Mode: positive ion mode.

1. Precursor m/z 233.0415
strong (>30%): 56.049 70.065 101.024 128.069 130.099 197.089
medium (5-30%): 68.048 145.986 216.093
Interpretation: Small ions: 70.065 C4H8N+, 56.049 C3H6N+. Often a marker: 70.065 (proline immonium); isomers are possible. No formula scored well. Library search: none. RT 22 s.

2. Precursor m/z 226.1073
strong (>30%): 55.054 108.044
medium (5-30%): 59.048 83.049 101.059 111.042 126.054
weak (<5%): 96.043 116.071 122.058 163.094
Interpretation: C11H16NO4+; most likely C11H15NO4 as [M+H]+. No structure assigned. RT 27 s.
Annotated peaks: m/z 55.054 C4H7+ | m/z 59.048 C3H7O+ | m/z 83.049 C5H7O+ | m/z 96.043 C5H6NO+ | m/z 101.059 C5H9O2+ | m/z 108.044 C6H6NO+ | m/z 111.042 C6H7O2+ | m/z 116.071 C5H10NO2+ | m/z 126.054 C6H8NO2+

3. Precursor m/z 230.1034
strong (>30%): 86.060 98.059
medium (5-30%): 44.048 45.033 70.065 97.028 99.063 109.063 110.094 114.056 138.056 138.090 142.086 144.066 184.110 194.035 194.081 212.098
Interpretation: Precursor loses 2 H2O to 194.081. Small ions: 114.056 C5H8NO2+, 86.060 C4H8NO+, 70.065 C4H8N+, 45.033 C2H5O+, 44.048 C2H6N+. Often a marker: 70.065 (proline immonium); isomers are possible. Tentative formulas, best first: C10H16NO5+ 0.31. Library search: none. RT 27 s.

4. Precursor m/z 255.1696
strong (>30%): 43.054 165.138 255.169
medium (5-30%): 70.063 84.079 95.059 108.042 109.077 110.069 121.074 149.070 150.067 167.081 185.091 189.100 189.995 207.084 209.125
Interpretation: Tentative formulas, best first: C13H23N2O3+ 0.82. The first would be C13H22N2O3 as [M+H]+. If C13H23N2O3+: peaks explained: 189.100 C11H13N2O+, 185.091 C8H13N2O3+, 167.081 C8H11N2O2+, 165.138 C10H17N2+, 109.077 C6H9N2+, 95.059 C5H7N2+, 70.063 C4H8N+, 43.054 C3H7+. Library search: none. RT 32 s.

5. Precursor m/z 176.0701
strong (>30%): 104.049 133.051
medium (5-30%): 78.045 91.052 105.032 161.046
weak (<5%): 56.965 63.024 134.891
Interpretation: C10H10NO2+; most likely C10H9NO2 as [M+H]+. No structure assigned. This scan alone may not settle the call. RT 59 s.
Annotated peaks: m/z 63.024 C5H3+ | m/z 104.049 C7H6N+ (loss of C3H4O2) | m/z 105.032 C7H5O+ (loss of C3H5NO)

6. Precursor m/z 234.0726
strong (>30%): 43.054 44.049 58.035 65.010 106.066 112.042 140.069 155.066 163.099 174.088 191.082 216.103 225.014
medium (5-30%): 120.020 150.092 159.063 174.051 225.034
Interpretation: Precursor loses C2H4O2 to 174.051. Small ions: 44.049 C2H6N+, 43.054 C3H7+. No formula scored well. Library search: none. RT 65 s.

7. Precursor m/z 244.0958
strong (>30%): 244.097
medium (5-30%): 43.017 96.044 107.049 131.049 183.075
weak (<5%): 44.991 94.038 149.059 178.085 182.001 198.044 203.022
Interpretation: Tentative composition C14H14NO3+. RT 70 s.
Annotated peaks: m/z 43.017 C2H3O+ | m/z 96.044 C5H6NO+ | m/z 107.049 C7H7O+ | m/z 131.049 C9H7O+ | m/z 149.059 C9H9O2+ (loss of C5H5NO) | m/z 178.085 C10H12NO2+ (loss of C4H2O) | m/z 244.097 precursor

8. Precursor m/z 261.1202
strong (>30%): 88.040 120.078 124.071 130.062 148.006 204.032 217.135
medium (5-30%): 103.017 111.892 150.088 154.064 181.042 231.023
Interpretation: Tentatively cyclo(-L-Phe-D-6-Hyp), O=C1C(Cc2ccccc2)N=C(O)C2(O)CCCN12 or a related isomer (C14H16N2O3, [M+H]+). This scan alone may not settle the call. RT 72 s.
Candidates for C14H16N2O3 [M+H]+, with the chance of each: cyclo(Phe-4-Hyp), O=C1C(Cc2ccccc2)N=C(O)C2CC(O)CN12 (25%) | cyclo(-L-Phe-D-6-Hyp), O=C1C(Cc2ccccc2)N=C(O)C2(O)CCCN12 (16%) | O=C1NC(Cc2ccccc2)C(=O)N2CCC(O)C12 (6%) | 3S-hydroxylcyclo(S-Pro-S-Phe), O=C1NC(Cc2ccccc2)C(=O)N2C(O)CCC12 (5%) | not listed (48%)
Annotated peaks: m/z 88.040 C3H6NO2+ | m/z 154.064 C11H8N+ | m/z 217.135 C13H17N2O+ (loss of CO2)

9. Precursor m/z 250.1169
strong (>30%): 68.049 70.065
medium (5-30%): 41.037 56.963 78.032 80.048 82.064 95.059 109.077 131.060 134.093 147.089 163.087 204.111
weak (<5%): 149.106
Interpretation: C12H16N3O3+; most likely C12H15N3O3 as [M+H]+. No structure assigned. This scan alone may not settle the call. RT 80 s.
Annotated peaks: m/z 41.037 C3H5+ | m/z 68.049 C4H6N+ | m/z 70.065 C4H8N+ | m/z 78.032 C5H4N+ | m/z 80.048 C5H6N+ | m/z 82.064 C5H8N+ | m/z 95.059 C5H7N2+ | m/z 109.077 C6H9N2+ | m/z 131.060 C8H7N2+ | m/z 149.106 C9H13N2+ | m/z 163.087 C9H11N2O+ (loss of C3H5NO2) | m/z 204.111 C11H14N3O+ (loss of CH2O2)

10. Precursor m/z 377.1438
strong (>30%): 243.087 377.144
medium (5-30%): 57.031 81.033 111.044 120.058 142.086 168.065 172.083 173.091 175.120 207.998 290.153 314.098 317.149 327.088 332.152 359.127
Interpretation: Tentatively Riboflavin, Cc1cc2nc3c(=O)[nH]c(=O)nc-3n(CC(O)C(O)C(O)CO)c2cc1C (C17H20N4O6, [M+H]+). Likely class: Pteridines and derivatives. RT 83 s.
Candidates for C17H20N4O6 [M+H]+, with the chance of each: Riboflavin, Cc1cc2nc3c(=O)[nH]c(=O)nc-3n(CC(O)C(O)C(O)CO)c2cc1C (62%) | Cc1cc2nc3[nH]c(=O)n(CC(O)C(O)C(O)CO)c(=O)c3nc2cc1C (9%) | Cc1cc2nc(-c3nnco3)c(=O)n(CC(O)C(O)C(O)CO)c2cc1C (8%) | Cc1cccc2c1nc1c(=O)n(C)c(=O)nc-1n2CC(O)C(O)C(O)CO (6%) | Cc1cc2nc3c(=O)[nH]c(=O)[nH]c3nc2cc1CCC(O)C(O)C(O)CO (4%) | not listed (11%)
Annotated peaks: m/z 81.033 C5H5O+ | m/z 111.044 C6H7O2+ | m/z 142.086 C7H12NO2+ | m/z 168.065 C8H10NO3+ | m/z 173.091 C7H13N2O3+ | m/z 175.120 C6H15N4O2+ | m/z 290.153 C15H20N3O3+ (loss of C2HNO3) | m/z 377.144 precursor

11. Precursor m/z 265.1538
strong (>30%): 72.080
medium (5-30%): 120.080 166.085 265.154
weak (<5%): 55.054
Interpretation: Likely Valylphenylalanine, CC(C)C(N)C(=O)NC(Cc1ccccc1)C(=O)O or a close isomer (C14H20N2O3, [M+H]+). Likely class: Carboxylic acids and derivatives. RT 90 s.
Candidates for C14H20N2O3 [M+H]+, with the chance of each: Valylphenylalanine, CC(C)C(N)C(=O)NC(Cc1ccccc1)C(=O)O (77%) | not listed (23%)
Annotated peaks: m/z 55.054 C4H7+ | m/z 72.080 C4H10N+ | m/z 120.080 C8H10N+ | m/z 166.085 C9H12NO2+ (loss of C5H9NO) | m/z 265.154 precursor

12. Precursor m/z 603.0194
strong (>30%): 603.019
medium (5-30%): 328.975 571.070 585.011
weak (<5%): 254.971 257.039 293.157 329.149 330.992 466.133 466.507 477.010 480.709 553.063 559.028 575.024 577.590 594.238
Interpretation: Precursor loses H2O to 585.011, CO to 575.024. No formula scored well. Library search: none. RT 96 s.

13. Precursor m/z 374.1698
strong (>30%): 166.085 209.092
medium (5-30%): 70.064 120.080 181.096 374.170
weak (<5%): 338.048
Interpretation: C19H24N3O5+; most likely C19H23N3O5 as [M+H]+. No structure assigned. RT 97 s.
Candidates for C19H23N3O5 [M+H]+, with the chance of each: O=C1CCC(C(=O)N2CCCC2C(=O)NC(Cc2ccccc2)C(=O)O)N1 (in silico) (12%) | O=C1CCC(C(=O)NC(Cc2ccccc2)C(=O)N2CCCC2C(=O)O)N1 (5%) | not listed (83%)
Annotated peaks: m/z 70.064 C4H8N+ | m/z 120.080 C8H10N+ | m/z 166.085 C9H12NO2+ | m/z 181.096 C9H13N2O2+ | m/z 209.092 C10H13N2O3+ | m/z 374.170 precursor

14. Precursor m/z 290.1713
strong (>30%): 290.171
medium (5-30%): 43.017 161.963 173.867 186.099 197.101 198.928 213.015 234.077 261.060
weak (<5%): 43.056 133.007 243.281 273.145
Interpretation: Small ions: 43.056 C3H7+, 43.017 C2H3O+. No formula scored well. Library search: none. RT 136 s.

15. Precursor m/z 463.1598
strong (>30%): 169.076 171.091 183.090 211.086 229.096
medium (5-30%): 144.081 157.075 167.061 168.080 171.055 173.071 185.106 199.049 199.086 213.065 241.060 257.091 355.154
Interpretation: Composition C24H23N4O6+; not identified further. This scan alone may not settle the call. RT 152 s.
Annotated peaks: m/z 144.081 C10H10N+ | m/z 157.075 C10H9N2+ | m/z 167.061 C11H7N2+ | m/z 168.080 C12H10N+ | m/z 169.076 C11H9N2+ | m/z 171.055 C10H7N2O+ | m/z 171.091 C11H11N2+ | m/z 173.071 C10H9N2O+ | m/z 183.090 C12H11N2+ | m/z 185.106 C12H13N2+ | m/z 199.049 C11H7N2O2+ | m/z 199.086 C12H11N2O+ | m/z 211.086 C13H11N2O+ | m/z 213.065 C12H9N2O2+ | m/z 229.096 C13H13N2O2+ | m/z 241.060 C13H9N2O3+ | m/z 257.091 C14H13N2O3+

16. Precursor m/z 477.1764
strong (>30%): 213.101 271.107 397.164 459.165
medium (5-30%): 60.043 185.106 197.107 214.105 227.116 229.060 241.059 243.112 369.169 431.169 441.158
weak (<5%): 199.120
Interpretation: C25H25N4O6+; most likely C25H24N4O6 as [M+H]+. No structure assigned. This scan alone may not settle the call. RT 155 s.
Candidates for C25H24N4O6 [M+H]+, with the chance of each: CC(=O)c1nc2ccccc2c(=O)n1C(CC1(O)c2ccccc2N2C(=O)C(C)(C)NC21)C(=O)O (13%) | not listed (87%)
Annotated peaks: m/z 60.043 C2H6NO+ | m/z 185.106 C12H13N2+ | m/z 197.107 C13H13N2+ | m/z 213.101 C13H13N2O+ | m/z 229.060 C12H9N2O3+ | m/z 241.059 C13H9N2O3+ | m/z 243.112 C14H15N2O2+ | m/z 271.107 C15H15N2O3+ | m/z 431.169 C24H23N4O4+ (loss of CH2O2) | m/z 441.158 C25H21N4O4+ (loss of 2 H2O) | m/z 459.165 C25H23N4O5+ (loss of H2O)

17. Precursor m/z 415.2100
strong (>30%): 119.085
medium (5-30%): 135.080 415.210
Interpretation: Tentatively Dimethyldibenzylidene sorbitol, Cc1ccc(C2OC3COC(c4ccc(C)c(C)c4)OC3C(C(O)CO)O2)cc1C (C24H30O6, [M+H]+). RT 156 s.
Candidates for C24H30O6 [M+H]+, with the chance of each: Dimethyldibenzylidene sorbitol, Cc1ccc(C2OC3COC(c4ccc(C)c(C)c4)OC3C(C(O)CO)O2)cc1C (51%) | not listed (49%)
Annotated peaks: m/z 119.085 C9H11+ | m/z 135.080 C9H11O+ | m/z 415.210 precursor

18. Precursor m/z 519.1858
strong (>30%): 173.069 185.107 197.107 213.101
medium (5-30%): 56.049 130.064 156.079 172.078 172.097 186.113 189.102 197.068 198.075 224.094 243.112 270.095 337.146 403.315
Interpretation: Probably not a sample metabolite as such: calcium adduct ion, CaC17H39N2O11S+. RT 161 s.

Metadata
Sample origin: Penicillium atrosanguineum
Mass spectrometer: 6545 Q-TOF LC/MS
Run details: strain: 34669; genotype: wild type; time: 11 days; medium: MEA-OX; extract: methanol 1:1
Study: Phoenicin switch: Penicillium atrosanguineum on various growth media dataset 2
